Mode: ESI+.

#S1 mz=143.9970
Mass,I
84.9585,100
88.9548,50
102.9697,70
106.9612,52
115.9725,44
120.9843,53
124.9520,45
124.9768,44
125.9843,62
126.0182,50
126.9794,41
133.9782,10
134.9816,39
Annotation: Likely inorganic or metal-containing ion. This scan alone may not settle the call. Retention 54 s.

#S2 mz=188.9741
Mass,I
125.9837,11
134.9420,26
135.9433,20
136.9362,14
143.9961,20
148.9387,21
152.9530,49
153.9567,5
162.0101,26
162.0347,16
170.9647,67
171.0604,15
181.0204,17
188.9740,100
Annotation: Likely inorganic or metal-containing ion. Retention 59 s.

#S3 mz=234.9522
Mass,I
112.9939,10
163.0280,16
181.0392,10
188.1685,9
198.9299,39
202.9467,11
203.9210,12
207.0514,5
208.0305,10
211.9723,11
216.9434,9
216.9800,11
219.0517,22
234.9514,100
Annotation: Likely inorganic or metal-containing ion. This scan alone may not settle the call. Retention 49 s.

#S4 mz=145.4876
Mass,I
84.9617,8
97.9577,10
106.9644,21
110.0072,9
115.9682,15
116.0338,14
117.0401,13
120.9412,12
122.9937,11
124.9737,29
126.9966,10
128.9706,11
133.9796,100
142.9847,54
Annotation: Likely inorganic or metal-containing ion. Retention 57 s.

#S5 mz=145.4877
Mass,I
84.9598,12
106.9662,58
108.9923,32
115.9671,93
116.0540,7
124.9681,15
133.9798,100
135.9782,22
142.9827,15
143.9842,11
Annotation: Likely inorganic or metal-containing ion. This scan alone may not settle the call. Retention 63 s.

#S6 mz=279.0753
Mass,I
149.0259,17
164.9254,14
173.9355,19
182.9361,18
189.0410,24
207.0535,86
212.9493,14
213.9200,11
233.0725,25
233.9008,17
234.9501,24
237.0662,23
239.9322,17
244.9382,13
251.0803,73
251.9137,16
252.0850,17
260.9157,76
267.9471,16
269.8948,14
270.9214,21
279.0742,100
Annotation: Ion formula probably C16H11N2O3+. This scan alone may not settle the call. Retention 57 s.

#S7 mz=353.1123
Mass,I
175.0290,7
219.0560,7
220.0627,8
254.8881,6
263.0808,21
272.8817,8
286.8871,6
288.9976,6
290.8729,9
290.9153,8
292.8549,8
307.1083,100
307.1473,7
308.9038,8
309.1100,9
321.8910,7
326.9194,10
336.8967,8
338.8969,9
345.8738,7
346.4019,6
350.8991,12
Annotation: Ion formula probably C19H17N2O5+. Retention 61 s.
Peak assignments: 263.0808 C16H11N2O2+ (loss of C3H6O3); 307.1083 C18H15N2O3+ (loss of CH2O2)

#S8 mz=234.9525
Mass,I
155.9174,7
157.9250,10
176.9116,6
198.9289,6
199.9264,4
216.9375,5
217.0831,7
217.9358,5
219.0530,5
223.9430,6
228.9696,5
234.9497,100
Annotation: Likely inorganic or metal-containing ion. This scan alone may not settle the call. Retention 47 s.

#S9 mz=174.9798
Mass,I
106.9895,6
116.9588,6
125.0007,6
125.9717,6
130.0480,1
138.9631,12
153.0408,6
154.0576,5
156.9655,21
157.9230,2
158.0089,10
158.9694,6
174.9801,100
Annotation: Likely inorganic or metal-containing ion. This scan alone may not settle the call. Retention 56 s.

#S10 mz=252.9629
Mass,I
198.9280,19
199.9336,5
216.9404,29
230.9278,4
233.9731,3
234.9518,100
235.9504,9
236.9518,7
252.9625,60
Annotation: Likely inorganic or metal-containing ion. Retention 50 s.

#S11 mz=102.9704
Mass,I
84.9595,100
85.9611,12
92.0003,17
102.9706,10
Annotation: Likely inorganic or metal-containing ion. This scan alone may not settle the call. Retention 50 s.

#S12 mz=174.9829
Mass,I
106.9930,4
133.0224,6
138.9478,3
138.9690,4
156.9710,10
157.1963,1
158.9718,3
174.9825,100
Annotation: Likely inorganic or metal-containing ion. This scan alone may not settle the call. Retention 58 s.

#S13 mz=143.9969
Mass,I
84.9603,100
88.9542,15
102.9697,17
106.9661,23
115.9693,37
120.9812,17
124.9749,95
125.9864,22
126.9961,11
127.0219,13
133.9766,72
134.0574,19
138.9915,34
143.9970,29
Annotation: Likely inorganic or metal-containing ion. Retention 59 s.

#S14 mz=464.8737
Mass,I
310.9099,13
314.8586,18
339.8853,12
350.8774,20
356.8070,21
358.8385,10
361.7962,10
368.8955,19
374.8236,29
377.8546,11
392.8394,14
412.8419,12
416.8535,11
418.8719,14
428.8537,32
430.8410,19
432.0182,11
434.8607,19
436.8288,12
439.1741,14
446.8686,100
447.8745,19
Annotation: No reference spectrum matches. Formula: undetermined. Mass differences fit CH2O to 434.8607, 2 H2O to 428.8537, CH2O2 to 418.8719. Retention 62 s.

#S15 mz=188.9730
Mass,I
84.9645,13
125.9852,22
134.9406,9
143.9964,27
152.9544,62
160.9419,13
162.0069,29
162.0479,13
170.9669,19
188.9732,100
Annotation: Likely inorganic or metal-containing ion. This scan alone may not settle the call. Retention 61 s.

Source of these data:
Organism or sample type: Homo sapiens
Instrument: maXis
This injection: clinical group: healthy; material: facial skin swab; extract: ethanol-water 1:1; method: C18 reverse phase, ESI positive, maXis
Title: Shiseido skin samples
Tags: skin, beauty products
